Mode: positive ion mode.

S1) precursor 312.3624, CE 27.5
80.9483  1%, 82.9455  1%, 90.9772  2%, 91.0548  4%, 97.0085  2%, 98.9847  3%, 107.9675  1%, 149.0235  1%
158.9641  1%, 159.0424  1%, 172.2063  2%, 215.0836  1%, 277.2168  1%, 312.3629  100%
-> Fragments with one fitting formula: 172.2063 C11H26N+, 91.0548 C7H7+. Possible markers: 91.0548 (benzyl or tropylium). RT 4.0 min.

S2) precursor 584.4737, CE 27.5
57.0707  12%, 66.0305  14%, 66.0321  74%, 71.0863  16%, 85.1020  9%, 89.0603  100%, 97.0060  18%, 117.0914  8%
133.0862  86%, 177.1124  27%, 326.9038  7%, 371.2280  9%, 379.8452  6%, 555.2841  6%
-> Tentatively CCCCCCCCCCCCCCOCCOCCOCCOCCOCCOCCOCCOCCO or a related isomer (C30H62O9, [M+NH4]+). Class: Organooxygen compounds. RT 4.0 min.
Structure candidates for C30H62O9 [M+NH4]+, most likely first: CCCCCCCCCCCCCCOCCOCCOCCOCCOCCOCCOCCOCCO: 52%; none of these: 48%
Assigned peaks: m/z 57.0707 C4H9+; m/z 71.0863 C5H11+; m/z 85.1020 C6H13+; m/z 89.0603 C4H9O2+; m/z 117.0914 C6H13O2+; m/z 133.0862 C6H13O3+; m/z 177.1124 C8H17O4+; m/z 371.2280 C16H35O9+

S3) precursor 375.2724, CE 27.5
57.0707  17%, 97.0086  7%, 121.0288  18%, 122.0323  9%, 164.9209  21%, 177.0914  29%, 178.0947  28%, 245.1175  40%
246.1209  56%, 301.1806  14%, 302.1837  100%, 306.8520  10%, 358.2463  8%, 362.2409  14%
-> The ion is C23H36NO3+. The selected precursor is its M+1 isotope peak. RT 4.0 min.

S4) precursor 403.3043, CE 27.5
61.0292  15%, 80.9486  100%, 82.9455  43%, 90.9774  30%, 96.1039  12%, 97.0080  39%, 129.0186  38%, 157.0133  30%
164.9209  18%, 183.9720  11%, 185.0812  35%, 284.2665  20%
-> Ion formula probably C25H40NO3+. The selected precursor is its M+1 isotope peak. RT 4.0 min.

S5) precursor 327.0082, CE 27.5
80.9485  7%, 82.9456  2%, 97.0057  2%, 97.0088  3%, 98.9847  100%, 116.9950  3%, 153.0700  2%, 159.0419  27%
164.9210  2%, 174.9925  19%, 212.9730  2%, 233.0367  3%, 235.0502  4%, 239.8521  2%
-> Ion formula probably C9H19Cl3O4P+. RT 4.0 min.

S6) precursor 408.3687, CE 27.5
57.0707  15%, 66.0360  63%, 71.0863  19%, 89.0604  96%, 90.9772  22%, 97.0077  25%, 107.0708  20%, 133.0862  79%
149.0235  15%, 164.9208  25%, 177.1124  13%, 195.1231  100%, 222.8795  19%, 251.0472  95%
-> Ion formula probably C22H50NO5+. The spectrum may be mixed. RT 4.0 min.
Structure candidates for C22H46O5 [M+NH4]+, most likely first: 2-[2-[2-(2-tetradecoxyethoxy)ethoxy]ethoxy]ethanol, CCCCCCCCCCCCCCOCCOCCOCCOCCO: 39%; CCCCCCCCCCCCC(C)OCCOCCOCCOCCO (in silico): 3%; none of these: 58%
Assigned peaks: m/z 57.0707 C4H9+; m/z 71.0863 C5H11+; m/z 107.0708 C4H11O3+; m/z 195.1231 C8H19O5+

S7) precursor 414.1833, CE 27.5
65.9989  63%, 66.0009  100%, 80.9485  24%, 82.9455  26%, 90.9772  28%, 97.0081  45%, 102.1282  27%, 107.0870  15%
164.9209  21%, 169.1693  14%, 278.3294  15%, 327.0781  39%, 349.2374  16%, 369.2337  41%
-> Fragments with one fitting formula: 102.1282 C6H16N+. RT 4.1 min.

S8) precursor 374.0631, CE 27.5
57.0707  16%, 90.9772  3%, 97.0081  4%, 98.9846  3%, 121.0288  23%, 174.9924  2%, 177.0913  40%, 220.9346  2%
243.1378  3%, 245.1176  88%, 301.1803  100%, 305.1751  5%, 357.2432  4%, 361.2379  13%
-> Reads as inorganic or metal-containing ion. A better scan would help confirm this. The spectrum may be mixed. RT 4.1 min.

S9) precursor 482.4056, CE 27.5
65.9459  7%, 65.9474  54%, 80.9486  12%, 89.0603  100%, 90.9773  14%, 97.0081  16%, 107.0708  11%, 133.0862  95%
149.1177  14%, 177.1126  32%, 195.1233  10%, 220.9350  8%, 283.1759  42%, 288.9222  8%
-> C25H56NO7+; most likely C25H52O7 as [M+NH4]+. No structure assigned. Class: Organooxygen compounds. RT 4.1 min.
Structure candidates for C25H52O7 [M+NH4]+, most likely first: CCCCCCCCCCCCCOCCOCCOCCOCCOCCOCCO: 27%; CCCCCCCCCCCC(C)OCCOCCOCCOCCOCCOCCO (in silico): 8%; none of these: 65%
Assigned peaks: m/z 107.0708 C4H11O3+; m/z 149.1177 C7H17O3+; m/z 195.1233 C8H19O5+; m/z 283.1759 C12H27O7+

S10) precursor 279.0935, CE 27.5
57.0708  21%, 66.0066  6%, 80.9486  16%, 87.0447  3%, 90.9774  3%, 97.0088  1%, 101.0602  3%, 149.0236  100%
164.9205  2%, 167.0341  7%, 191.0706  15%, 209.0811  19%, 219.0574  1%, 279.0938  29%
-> Ion formula probably C18H16OP+. This spectrum alone may not be enough to confirm it. Much of the strong signal is not assigned to this ion. The spectrum may be mixed. RT 4.1 min.

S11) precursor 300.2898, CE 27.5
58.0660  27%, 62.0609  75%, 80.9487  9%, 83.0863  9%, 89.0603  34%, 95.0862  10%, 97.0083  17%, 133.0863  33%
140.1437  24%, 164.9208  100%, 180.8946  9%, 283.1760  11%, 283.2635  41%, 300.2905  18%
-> Ion formula probably C18H38NO2+. The spectrum may be mixed. RT 4.1 min.
Assigned peaks: m/z 58.0660 C3H8N+; m/z 62.0609 C2H8NO+; m/z 83.0863 C6H11+; m/z 95.0862 C7H11+; m/z 140.1437 C9H18N+; m/z 283.2635 C18H35O2+ (NH3 lost); m/z 300.2905 C18H38NO2+ precursor

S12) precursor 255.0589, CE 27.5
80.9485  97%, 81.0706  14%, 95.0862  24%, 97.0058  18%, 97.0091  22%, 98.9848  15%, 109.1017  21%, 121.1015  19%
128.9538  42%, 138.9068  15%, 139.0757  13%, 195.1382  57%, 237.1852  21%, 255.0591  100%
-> No confident match or formula. The spectrum may be mixed. RT 4.1 min.

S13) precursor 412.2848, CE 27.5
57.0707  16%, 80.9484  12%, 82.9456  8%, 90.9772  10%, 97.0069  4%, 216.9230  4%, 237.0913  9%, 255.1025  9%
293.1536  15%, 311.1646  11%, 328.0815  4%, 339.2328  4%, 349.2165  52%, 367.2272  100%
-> Formula candidates: C26H38NO3+, score 0.75. If right, neutral C26H37NO3, [M+H]+. Under C26H38NO3+: main product ions: 367.2272 C24H31O3+, 349.2165 C24H29O2+, 311.1646 C20H23O3+, 255.1025 C16H15O3+, 57.0707 C4H9+. Precursor loses C2H7N to 367.2272. RT 4.1 min.

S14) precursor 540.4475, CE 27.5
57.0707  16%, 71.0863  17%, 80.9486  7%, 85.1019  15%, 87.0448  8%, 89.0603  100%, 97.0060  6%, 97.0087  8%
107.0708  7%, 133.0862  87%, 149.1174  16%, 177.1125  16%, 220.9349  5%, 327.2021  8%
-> Tentatively CCCCCCCCCCCCCCOCCOCCOCCOCCOCCOCCOCCO or a related isomer (C28H58O8, [M+NH4]+). Class: Organooxygen compounds. RT 4.1 min.
Structure candidates for C28H58O8 [M+NH4]+, most likely first: CCCCCCCCCCCCCCOCCOCCOCCOCCOCCOCCOCCO: 51%; none of these: 49%
Assigned peaks: m/z 57.0707 C4H9+; m/z 71.0863 C5H11+; m/z 85.1019 C6H13+; m/z 87.0448 C4H7O2+; m/z 107.0708 C4H11O3+; m/z 149.1174 C7H17O3+; m/z 327.2021 C14H31O8+

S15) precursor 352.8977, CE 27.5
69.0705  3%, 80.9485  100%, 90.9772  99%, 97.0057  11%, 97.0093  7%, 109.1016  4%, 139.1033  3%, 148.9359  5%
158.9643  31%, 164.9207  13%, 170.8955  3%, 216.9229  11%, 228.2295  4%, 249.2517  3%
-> Reads as inorganic or metal-containing ion. RT 4.1 min.

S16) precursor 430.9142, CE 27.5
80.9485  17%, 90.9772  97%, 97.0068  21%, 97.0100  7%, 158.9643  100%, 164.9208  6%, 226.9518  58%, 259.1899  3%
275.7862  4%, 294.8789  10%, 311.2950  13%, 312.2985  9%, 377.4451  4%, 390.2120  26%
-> Reads as salt cluster ion (C6H6O12Na7+). RT 4.1 min.

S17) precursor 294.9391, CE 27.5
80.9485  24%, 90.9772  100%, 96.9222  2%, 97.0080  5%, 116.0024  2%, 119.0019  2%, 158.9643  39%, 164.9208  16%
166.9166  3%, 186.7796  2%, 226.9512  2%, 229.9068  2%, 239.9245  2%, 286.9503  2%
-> Reads as inorganic or metal-containing ion. RT 4.2 min.

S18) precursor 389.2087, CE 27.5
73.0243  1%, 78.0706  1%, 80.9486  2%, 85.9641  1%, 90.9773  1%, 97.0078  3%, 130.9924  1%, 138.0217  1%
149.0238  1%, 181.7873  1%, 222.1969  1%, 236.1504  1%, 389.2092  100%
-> The ion is C24H30NaO3+. This ion alone may not settle the call. RT 4.2 min.

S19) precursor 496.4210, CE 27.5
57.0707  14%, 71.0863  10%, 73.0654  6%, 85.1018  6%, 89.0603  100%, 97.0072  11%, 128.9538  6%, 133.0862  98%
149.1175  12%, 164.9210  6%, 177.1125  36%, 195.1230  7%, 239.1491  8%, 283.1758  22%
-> C26H58NO7+; most likely C26H54O7 as [M+NH4]+. No structure assigned. RT 4.2 min.
Structure candidates for C26H54O7 [M+NH4]+, most likely first: 3,6,9,12,15,18-Hexaoxadotriacontan-1-ol, CCCCCCCCCCCCCCOCCOCCOCCOCCOCCOCCO: 30%; CCCCCCCCCCCCC(C)OCCOCCOCCOCCOCCOCCO (in silico): 7%; none of these: 63%
Assigned peaks: m/z 57.0707 C4H9+; m/z 71.0863 C5H11+; m/z 73.0654 C4H9O+; m/z 85.1018 C6H13+; m/z 149.1175 C7H17O3+; m/z 195.1230 C8H19O5+; m/z 239.1491 C10H23O6+; m/z 283.1758 C12H27O7+

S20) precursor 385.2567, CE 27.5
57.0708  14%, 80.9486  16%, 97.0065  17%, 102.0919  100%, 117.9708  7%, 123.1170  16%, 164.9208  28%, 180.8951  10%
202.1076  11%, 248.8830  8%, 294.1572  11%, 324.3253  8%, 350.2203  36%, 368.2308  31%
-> The ion is C24H34NO3+. The selected precursor is its M+1 isotope peak. The spectrum may be mixed. RT 4.2 min.

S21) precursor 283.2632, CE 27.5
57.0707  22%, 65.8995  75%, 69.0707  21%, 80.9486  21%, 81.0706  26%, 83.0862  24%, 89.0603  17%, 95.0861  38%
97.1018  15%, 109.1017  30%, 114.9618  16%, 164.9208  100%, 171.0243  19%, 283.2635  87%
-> The ion is C18H35O2+. A better scan would help confirm this. RT 4.2 min.

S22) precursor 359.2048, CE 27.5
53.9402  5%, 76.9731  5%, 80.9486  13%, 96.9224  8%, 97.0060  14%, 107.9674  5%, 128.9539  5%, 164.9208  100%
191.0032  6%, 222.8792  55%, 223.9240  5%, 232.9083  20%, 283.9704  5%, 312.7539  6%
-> Ion formula probably C21H28NO4+. The selected precursor is its M+1 isotope peak. The spectrum may be mixed. RT 4.2 min.

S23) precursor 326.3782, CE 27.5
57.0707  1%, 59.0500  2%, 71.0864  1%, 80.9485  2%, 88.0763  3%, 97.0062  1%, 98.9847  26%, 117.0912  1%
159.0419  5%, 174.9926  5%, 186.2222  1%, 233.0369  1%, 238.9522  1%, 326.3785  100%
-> Ion formula probably C22H48N+. RT 4.2 min.

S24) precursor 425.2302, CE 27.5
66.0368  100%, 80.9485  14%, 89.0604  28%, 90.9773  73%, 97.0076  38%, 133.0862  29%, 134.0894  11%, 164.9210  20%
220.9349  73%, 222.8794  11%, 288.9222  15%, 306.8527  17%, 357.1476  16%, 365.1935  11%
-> The ion is C21H38KO6+. This ion alone may not settle the call. Much of the strong signal is not assigned to this ion. RT 4.2 min.

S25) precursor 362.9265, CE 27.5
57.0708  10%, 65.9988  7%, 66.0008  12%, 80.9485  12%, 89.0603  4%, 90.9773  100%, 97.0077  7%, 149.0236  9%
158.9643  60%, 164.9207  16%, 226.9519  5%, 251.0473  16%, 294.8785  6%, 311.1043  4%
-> Reads as salt cluster ion (C5H5O10Na6+). RT 4.2 min.

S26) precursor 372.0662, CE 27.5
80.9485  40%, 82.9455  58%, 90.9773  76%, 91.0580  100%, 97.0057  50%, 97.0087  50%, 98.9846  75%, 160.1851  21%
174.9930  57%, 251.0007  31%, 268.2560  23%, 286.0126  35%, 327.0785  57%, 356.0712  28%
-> Formula candidates: C15H19NO6PS+, score 0.14. The spectrum may be mixed. RT 4.2 min.

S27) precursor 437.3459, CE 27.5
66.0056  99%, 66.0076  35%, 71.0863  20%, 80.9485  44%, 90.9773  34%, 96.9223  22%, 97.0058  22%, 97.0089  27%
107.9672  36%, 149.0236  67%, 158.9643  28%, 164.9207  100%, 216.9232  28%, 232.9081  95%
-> The ion is C26H46NO4+. The selected precursor is its M+1 isotope peak. RT 4.3 min.

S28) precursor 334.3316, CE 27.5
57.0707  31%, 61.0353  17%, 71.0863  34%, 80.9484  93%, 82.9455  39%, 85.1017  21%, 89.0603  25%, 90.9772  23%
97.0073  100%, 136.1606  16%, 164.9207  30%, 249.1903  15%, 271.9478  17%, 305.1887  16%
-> Ion formula probably C19H44NO3+. A better scan would help confirm this. Much of the strong signal is not assigned to this ion. RT 4.3 min.

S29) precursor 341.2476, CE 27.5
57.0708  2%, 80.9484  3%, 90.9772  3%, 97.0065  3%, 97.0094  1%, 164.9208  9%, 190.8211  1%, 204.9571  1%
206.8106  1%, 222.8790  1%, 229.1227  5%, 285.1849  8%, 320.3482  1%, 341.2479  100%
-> Ion formula probably C23H33O2+. RT 4.3 min.

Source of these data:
Sample origin: Homo sapiens
Acquired on: Thermo Q Exactive Orbitrap
Material: Adipocyte spheroids
Treatment: adipogenic differentiation cocktail
Extract: hexane phase
Time: day 12
Method: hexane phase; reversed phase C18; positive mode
Strain: TERT-hWA
Data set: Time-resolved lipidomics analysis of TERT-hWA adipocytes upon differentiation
